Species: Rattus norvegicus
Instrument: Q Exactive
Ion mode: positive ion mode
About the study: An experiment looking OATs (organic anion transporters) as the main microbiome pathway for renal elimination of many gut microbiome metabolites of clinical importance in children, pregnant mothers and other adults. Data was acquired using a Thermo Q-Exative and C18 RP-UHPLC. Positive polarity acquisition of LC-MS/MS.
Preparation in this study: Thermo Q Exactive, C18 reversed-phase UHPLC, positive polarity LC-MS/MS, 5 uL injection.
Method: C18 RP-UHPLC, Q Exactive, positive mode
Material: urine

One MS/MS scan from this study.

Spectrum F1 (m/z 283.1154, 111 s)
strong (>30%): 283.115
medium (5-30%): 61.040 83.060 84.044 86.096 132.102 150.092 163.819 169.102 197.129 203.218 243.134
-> Fragments with one fitting formula: 150.092 C9H12NO+, 132.102 C6H14NO2+, 86.096 C5H12N+. Often a marker: 86.096 (leucine or isoleucine immonium); isomers are possible. No formula scored well. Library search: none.
